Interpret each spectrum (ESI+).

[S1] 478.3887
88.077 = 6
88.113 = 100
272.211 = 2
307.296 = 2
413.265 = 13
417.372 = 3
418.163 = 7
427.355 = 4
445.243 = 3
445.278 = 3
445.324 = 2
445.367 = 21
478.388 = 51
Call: Tentative composition C29H52NO4+. Estimated probability 0.89. Retention time: 309 s.
Peak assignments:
  478.388 C29H52NO4+ (precursor)
  88.113 C5H14N+
  88.077 C4H10NO+

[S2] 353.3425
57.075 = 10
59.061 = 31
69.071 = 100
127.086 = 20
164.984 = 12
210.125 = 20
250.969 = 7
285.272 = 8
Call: Tentative composition C23H45O2+. A better scan would help confirm this. Estimated probability 0.69. Retention time: 313 s.
Peak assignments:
  69.071 C5H9+

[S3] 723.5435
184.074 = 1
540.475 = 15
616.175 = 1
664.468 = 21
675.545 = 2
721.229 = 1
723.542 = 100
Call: C39H77N2NaO6P+; most likely C39H77N2O6P as [M+Na]+. No structure assigned. Class: Sphingolipids. Estimated probability 0.84. Retention time: 319 s.
Peak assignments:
  723.542 C39H77N2NaO6P+ (precursor)
  664.468 C36H68NNaO6P+ (loss of C3H9N)

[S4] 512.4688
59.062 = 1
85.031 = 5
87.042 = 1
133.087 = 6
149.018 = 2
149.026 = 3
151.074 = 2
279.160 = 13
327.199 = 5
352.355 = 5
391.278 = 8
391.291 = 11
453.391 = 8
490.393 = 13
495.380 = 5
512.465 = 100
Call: Tentative composition C31H62NO4+. Retention time: 319 s.

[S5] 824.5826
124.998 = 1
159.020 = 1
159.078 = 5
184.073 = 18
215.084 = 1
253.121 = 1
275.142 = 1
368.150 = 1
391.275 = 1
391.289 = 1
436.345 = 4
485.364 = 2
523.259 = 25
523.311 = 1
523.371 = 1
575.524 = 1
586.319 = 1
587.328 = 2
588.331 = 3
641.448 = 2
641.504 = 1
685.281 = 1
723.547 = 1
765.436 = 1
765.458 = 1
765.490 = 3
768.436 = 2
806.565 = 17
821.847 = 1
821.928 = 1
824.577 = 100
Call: Tentative composition C46H83NO9P+. Class: Glycerophospholipids. Estimated probability 0.76. Retention time: 322 s.
Peak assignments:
  824.577 C46H83NO9P+ (precursor)
  806.565 C46H81NO8P+ (loss of H2O)
  588.331 C29H51NO9P+
  436.345 C26H46NO4+
  184.073 C5H15NO4P+
  159.020 C6H8O3P+

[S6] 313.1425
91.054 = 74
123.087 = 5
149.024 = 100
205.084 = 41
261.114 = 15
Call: Likely Benzyl butyl phthalate, CCCCOC(=O)c1ccccc1C(=O)OCc1ccccc1 or a close isomer (C19H20O4, [M+H]+). Class: Benzene and substituted derivatives. Estimated probability 0.81. Retention time: 321 s.
Ranked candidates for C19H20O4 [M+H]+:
  Benzyl butyl phthalate, CCCCOC(=O)c1ccccc1C(=O)OCc1ccccc1, p=45%
  other, p=55%
Peak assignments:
  261.114 C15H17O4+ (loss of C4H4)
  149.024 C8H5O3+
  91.054 C7H7+

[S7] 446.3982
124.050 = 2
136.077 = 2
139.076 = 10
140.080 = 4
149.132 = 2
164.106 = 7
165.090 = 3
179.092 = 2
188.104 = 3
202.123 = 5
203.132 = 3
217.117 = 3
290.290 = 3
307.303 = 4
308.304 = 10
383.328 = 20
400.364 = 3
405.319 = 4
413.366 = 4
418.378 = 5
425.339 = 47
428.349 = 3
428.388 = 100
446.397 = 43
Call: Tentative composition C29H52NO2+. A better scan would help confirm this. Estimated probability 0.87. Retention time: 306 s.
Peak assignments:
  446.397 C29H52NO2+ (precursor)
  428.388 C29H50NO+ (loss of H2O)
  383.328 C27H43O+ (loss of C2H9NO)
  202.123 C13H16NO+
  164.106 C10H14NO+
  139.076 C8H11O2+

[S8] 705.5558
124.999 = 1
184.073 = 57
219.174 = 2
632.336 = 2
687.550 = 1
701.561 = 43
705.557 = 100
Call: C38H78N2O7P+; most likely C38H77N2O7P as [M+H]+. No structure assigned. Estimated probability 0.80. Retention time: 318 s.
Peak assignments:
  705.557 C38H78N2O7P+ (precursor)
  184.073 C5H15NO4P+

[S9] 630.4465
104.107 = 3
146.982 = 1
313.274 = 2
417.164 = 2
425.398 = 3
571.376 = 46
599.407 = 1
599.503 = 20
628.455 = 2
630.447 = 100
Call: C32H66NNaO7P+; most likely C32H66NO7P as [M+Na]+. No structure assigned. Class: Glycerophospholipids. Estimated probability 0.78. Retention time: 314 s.
Peak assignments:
  630.447 C32H66NNaO7P+ (precursor)
  571.376 C29H57NaO7P+ (loss of C3H9N)
  425.398 C27H53O3+
  313.274 C19H37O3+
  104.107 C5H14NO+

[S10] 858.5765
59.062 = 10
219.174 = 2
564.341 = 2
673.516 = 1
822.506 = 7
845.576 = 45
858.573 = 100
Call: Tentative composition C50H76N5O7+. Another ion of the same compound would help confirm this. Retention time: 320 s.

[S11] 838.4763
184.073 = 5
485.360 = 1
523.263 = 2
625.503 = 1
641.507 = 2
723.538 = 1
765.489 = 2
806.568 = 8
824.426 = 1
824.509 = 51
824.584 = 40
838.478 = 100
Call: Tentative composition C48H69KN3O7+. Another ion of the same compound would help confirm this. Retention time: 323 s.

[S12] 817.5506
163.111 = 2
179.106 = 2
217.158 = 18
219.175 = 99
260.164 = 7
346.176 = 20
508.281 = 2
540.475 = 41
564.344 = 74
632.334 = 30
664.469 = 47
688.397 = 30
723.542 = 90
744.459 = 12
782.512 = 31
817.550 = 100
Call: Tentative composition C48H73N4O7+. Class: Benzene and substituted derivatives. A better scan would help confirm this. Estimated probability 0.73. Retention time: 319 s.
Peak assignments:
  817.550 C48H73N4O7+ (precursor)
  782.512 C48H68N3O6+ (loss of H2O + NH3)
  744.459 C44H62N3O7+ (loss of C4H11N)
  688.397 C40H54N3O7+
  632.334 C36H46N3O7+
  564.344 C33H46N3O5+
  346.176 C18H24N3O4+
  260.164 C16H22NO2+
  219.175 C15H23O+
  217.158 C15H21O+

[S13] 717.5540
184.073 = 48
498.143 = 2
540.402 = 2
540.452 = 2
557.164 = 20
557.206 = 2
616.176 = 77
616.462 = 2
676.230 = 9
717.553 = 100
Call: Tentative composition C39H78N2O7P+. A better scan would help confirm this. Retention time: 307 s.

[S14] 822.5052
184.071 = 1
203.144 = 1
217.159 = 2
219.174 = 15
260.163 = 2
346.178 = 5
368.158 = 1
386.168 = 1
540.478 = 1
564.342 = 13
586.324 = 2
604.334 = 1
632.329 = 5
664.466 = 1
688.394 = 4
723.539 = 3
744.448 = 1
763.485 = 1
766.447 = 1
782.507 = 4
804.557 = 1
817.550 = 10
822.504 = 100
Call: Tentative composition C48H69N3NaO7+. Estimated probability 0.61. Retention time: 319 s.
Ranked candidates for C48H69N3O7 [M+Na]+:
  CC(C)(C)c1cc(Cn2c(=O)n(Cc3cc(C(C)(C)C)c(O)c(C(C)(C)C)c3)c(=O)n(C(O)c3cc(C(C)(C)C)c(O)c(C(C)(C)C)c3)c2=O)cc(C(C)(C)C)c1O (in silico), p=5%
  CC(C)(C)c1cc(Cn2c(=O)n(Cc3cc(C(C)(C)C)c(O)c(C(C)(C)C)c3)c(=O)n(Cc3cc(C(C)(C)C)c(O)c(C(C)(C)CO)c3)c2=O)cc(C(C)(C)C)c1O (in silico), p=5%
  CC(C)(C)c1cc(Cn2c(=O)n(Cc3cc(C(C)(C)C)c(O)c(C(C)(C)C)c3)c(=O)n(Cc3cc(C(C)(C)C)c(O)c(C(C)(C)C)c3O)c2=O)cc(C(C)(C)C)c1O (in silico), p=3%
  other, p=87%
Peak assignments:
  822.504 C48H69N3NaO7+ (precursor)
  766.447 C44H61N3NaO7+ (loss of C4H8)
  217.159 C15H21O+

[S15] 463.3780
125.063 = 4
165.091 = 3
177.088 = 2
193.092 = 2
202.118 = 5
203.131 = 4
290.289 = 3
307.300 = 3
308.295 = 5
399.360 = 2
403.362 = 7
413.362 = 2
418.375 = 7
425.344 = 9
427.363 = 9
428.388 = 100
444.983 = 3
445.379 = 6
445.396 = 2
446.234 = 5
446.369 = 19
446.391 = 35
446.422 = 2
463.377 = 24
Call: Tentative composition C29H51O4+. Another ion of the same compound would help confirm this. Some main peaks are unassigned, so the spectrum may be mixed. Retention time: 306 s.

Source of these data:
Organism: Mus musculus
Preparation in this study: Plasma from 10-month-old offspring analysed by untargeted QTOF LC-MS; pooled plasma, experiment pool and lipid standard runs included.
Time: 10 months
Treatment: maternal control diet plus BPA
Material: plasma
Title: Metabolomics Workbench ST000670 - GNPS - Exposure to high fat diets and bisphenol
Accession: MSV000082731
